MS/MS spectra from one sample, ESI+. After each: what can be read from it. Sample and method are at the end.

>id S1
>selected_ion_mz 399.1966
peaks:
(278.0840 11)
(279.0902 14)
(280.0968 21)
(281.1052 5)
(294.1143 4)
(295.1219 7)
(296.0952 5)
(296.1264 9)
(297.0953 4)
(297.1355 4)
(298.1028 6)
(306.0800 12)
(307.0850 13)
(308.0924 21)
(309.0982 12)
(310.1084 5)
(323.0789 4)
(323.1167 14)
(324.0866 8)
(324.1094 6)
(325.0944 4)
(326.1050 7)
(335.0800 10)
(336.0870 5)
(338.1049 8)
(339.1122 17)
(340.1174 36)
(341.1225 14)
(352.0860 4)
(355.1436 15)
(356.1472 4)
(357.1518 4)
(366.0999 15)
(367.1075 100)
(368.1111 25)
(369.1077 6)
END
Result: Likely metal adduct ion. Retention 4.8 min.

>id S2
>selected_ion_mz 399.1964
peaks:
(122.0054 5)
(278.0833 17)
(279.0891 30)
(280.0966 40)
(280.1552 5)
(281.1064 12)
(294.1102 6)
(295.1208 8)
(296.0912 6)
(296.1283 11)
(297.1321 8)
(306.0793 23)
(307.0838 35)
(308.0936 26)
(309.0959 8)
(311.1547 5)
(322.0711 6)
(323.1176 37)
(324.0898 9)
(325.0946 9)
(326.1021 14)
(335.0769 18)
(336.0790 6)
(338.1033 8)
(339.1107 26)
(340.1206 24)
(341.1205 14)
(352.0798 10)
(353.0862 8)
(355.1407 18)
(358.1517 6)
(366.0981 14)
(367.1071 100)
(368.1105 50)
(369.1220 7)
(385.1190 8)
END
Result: Likely metal adduct ion. Retention 4.8 min.

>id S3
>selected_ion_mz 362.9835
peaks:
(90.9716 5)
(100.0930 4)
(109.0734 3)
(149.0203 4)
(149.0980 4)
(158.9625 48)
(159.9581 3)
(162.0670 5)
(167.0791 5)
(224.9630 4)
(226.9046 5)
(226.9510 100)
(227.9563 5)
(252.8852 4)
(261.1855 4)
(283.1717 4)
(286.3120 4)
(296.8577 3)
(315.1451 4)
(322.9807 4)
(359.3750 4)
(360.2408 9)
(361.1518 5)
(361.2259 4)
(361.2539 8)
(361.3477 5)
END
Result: Likely inorganic or metal-containing ion. Retention 10.8 min.

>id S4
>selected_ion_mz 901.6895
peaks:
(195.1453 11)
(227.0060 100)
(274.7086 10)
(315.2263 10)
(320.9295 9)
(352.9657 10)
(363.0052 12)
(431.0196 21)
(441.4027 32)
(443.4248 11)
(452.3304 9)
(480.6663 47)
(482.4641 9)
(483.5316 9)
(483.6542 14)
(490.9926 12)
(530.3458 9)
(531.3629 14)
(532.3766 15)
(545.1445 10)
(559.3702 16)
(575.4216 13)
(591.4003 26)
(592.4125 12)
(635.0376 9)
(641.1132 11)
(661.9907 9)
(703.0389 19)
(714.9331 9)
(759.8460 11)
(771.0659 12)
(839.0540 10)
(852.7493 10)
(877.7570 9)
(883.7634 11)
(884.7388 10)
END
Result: Tentative composition C46H97N2O14+. Another ion of the same compound would help confirm this. Retention 11.1 min.

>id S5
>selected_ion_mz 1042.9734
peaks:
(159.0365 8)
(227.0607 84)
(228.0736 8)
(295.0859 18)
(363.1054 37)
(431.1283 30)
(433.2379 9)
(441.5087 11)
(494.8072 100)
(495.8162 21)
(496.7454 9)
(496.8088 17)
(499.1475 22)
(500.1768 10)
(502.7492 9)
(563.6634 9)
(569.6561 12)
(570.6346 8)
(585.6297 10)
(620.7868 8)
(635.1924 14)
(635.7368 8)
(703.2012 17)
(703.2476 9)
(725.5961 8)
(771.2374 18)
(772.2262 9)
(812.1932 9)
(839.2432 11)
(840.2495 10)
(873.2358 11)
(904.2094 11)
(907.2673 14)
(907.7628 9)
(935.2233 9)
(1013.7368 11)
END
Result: Tentative composition C67H128NO6+. Some main peaks are unassigned, so the spectrum may be mixed. Retention 11.2 min.

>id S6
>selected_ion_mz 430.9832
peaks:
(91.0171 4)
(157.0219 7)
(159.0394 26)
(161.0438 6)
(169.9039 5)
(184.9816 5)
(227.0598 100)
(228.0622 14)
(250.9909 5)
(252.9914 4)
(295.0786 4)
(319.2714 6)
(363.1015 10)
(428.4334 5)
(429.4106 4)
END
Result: Likely inorganic or metal-containing ion. A better scan would help confirm this. Retention 11.5 min.

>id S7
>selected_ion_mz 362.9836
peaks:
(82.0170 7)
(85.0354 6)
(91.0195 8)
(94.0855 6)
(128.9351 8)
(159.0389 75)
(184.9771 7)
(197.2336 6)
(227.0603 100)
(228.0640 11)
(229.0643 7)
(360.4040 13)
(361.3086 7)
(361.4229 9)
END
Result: Likely inorganic or metal-containing ion. A better scan would help confirm this. Retention 11.8 min.

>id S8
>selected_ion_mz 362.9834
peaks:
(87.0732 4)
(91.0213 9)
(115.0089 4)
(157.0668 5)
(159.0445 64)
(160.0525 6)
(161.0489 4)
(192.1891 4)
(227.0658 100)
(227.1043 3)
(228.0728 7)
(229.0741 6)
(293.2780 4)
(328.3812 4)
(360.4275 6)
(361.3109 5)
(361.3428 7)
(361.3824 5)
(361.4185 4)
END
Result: Likely inorganic or metal-containing ion. A better scan would help confirm this. Retention 12.4 min.

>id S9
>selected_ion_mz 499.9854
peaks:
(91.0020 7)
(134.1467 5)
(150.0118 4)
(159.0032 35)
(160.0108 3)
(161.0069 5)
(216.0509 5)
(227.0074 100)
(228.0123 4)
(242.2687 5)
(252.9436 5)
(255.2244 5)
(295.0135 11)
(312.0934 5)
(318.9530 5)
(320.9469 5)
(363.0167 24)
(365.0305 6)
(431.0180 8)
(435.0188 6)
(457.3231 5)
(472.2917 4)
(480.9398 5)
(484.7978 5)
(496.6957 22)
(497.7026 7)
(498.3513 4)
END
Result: Likely inorganic or metal-containing ion. A better scan would help confirm this. Retention 12.4 min.

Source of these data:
Organism or sample type: Cyanobacteria
MS platform: maXis
Preparation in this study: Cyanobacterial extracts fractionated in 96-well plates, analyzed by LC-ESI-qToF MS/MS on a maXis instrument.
Method: LC-ESI-qToF MS/MS, maXis
Project: Cyanobacteria
